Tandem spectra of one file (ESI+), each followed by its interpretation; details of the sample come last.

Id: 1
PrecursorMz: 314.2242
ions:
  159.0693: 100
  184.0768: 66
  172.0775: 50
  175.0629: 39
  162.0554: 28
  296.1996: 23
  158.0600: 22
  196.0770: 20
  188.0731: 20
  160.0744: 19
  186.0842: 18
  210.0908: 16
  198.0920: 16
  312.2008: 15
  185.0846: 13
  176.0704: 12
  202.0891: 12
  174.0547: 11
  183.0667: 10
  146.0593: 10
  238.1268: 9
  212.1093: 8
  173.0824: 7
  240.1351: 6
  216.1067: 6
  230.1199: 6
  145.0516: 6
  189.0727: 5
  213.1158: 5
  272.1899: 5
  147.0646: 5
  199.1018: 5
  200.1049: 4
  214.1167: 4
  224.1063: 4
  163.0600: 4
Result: Likely calcium adduct ion: CaC17H33NNa+. tR 285 s.

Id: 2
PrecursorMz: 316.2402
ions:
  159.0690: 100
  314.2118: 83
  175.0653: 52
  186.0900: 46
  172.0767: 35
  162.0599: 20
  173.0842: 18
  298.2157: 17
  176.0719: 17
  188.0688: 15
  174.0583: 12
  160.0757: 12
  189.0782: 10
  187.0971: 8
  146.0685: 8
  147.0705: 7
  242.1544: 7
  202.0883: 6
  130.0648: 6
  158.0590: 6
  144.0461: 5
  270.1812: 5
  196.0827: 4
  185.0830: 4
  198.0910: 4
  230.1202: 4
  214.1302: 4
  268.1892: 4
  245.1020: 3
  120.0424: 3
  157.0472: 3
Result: Likely calcium adduct ion: CaC15H36N2O2+. This scan alone may not settle the call. tR 309 s.

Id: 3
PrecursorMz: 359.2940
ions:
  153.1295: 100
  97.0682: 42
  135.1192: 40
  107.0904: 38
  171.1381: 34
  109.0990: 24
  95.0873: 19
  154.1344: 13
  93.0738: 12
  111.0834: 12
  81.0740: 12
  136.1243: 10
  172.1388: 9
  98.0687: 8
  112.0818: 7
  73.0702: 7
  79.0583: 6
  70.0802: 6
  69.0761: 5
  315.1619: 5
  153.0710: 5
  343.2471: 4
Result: Ion formula probably C24H39O2+. May be an in-source fragment. Some main peaks are unassigned, so the spectrum may be mixed. tR 315 s.

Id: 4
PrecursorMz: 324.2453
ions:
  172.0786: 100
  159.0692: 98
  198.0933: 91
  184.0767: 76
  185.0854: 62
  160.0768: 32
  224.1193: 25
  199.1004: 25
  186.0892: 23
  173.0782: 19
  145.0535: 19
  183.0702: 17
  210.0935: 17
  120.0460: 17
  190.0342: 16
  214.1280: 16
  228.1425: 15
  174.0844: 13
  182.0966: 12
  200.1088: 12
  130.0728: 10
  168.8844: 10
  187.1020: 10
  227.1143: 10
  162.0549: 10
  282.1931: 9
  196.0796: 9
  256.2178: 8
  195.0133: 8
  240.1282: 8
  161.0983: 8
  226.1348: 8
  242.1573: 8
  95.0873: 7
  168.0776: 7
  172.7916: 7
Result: Likely calcium adduct ion: CaC17H36N2O+. tR 305 s.

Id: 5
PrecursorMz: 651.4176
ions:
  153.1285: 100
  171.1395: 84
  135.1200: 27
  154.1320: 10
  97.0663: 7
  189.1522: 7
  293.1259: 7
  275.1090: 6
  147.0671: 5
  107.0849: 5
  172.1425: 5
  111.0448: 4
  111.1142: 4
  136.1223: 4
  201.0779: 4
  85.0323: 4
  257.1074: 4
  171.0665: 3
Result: Ion formula probably C36H59O10+. This scan alone may not settle the call. tR 289 s.
Annotated peaks: 97.0663: C6H9O+ | 107.0849: C8H11+ | 111.0448: C6H7O2+ | 153.1285: C10H17O+ | 171.1395: C10H19O2+ | 275.1090: C19H15O2+ | 293.1259: C12H21O8+

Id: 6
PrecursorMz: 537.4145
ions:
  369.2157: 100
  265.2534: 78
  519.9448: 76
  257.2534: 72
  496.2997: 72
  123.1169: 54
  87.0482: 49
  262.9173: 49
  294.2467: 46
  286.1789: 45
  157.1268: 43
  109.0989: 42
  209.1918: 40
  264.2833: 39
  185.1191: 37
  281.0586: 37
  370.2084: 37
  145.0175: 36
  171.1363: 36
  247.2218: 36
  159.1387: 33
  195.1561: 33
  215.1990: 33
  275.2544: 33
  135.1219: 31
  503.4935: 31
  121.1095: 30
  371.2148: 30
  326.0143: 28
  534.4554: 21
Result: Ion formula probably C32H57O6+. tR 384 s.

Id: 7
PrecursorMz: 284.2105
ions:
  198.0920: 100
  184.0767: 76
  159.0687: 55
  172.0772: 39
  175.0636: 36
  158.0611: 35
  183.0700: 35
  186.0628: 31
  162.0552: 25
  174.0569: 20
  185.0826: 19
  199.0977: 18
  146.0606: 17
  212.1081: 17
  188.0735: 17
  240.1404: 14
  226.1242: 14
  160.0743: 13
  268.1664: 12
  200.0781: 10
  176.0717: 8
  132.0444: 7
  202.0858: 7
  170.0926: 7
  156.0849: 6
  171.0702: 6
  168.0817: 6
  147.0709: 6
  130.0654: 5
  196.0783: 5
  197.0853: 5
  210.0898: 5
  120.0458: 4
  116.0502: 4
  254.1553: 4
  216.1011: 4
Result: Likely calcium adduct ion: CaC14H32N2O+. tR 262 s.

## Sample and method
Species: Pseudomonas aeruginosa
MS platform: microTOF LC
Extract: ethyl acetate/methanol
Strain: PA14
Genotype: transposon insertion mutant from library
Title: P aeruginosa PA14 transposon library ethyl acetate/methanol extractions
